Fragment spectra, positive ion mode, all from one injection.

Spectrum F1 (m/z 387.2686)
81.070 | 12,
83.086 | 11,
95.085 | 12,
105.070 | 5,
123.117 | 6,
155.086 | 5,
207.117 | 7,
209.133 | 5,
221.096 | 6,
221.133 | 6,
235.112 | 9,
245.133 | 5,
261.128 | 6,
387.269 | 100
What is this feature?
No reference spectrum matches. Formula candidates: C28H35O+ 0.89. Under C28H35O+: fragments: 261.128 C19H17O+, 245.133 C19H17+, 235.112 C17H15O+, 221.133 C17H17+, 221.096 C16H13O+, 209.133 C16H17+, 207.117 C16H15+, 155.086 C12H11+, 123.117 C9H15+, 105.070 C8H9+, 95.085 C7H11+, 83.086 C6H11+, 81.070 C6H9+. Retention 12.0 min.

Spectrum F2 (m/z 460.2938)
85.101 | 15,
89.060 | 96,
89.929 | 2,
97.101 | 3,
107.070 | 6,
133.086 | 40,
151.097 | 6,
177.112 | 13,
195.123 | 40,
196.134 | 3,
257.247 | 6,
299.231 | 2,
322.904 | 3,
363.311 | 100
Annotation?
Likely CCCCCCCCCCCCOCCOCCOCCOCCOS(=O)(=O)O or a close isomer (C20H42O8S, [M+NH4]+). Likely class: Organic sulfuric acids and derivatives. (p = 0.75). Retention 12.5 min.
Chance of each structure for C20H42O8S [M+NH4]+: 75% CCCCCCCCCCCCOCCOCCOCCOCCOS(=O)(=O)O; 25% other
Fragment ions: 363.311 = C20H43O5+ (loss of H3NO3S); 257.247 = C16H33O2+; 195.123 = C8H19O5+; 177.112 = C8H17O4+; 151.097 = C6H15O4+; 133.086 = C6H13O3+; 107.070 = C4H11O3+; 89.060 = C4H9O2+; 85.101 = C6H13+

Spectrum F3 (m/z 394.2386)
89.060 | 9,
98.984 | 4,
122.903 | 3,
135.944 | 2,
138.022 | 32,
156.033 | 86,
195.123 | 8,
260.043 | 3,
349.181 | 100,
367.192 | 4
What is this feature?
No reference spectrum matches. No confident formula. Mass differences fit C2H7N to 349.181. Low-mass fragments fit 89.060 C4H9O2+. Retention 13.1 min.

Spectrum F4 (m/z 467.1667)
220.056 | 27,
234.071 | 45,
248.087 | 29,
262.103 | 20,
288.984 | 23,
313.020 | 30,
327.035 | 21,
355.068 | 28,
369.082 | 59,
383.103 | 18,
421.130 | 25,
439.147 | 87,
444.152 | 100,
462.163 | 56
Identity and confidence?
Likely metal adduct ion. (p = 0.59). Retention 13.2 min.

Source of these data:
Source given for the study: environmental samples
MS platform: Q Exactive
Study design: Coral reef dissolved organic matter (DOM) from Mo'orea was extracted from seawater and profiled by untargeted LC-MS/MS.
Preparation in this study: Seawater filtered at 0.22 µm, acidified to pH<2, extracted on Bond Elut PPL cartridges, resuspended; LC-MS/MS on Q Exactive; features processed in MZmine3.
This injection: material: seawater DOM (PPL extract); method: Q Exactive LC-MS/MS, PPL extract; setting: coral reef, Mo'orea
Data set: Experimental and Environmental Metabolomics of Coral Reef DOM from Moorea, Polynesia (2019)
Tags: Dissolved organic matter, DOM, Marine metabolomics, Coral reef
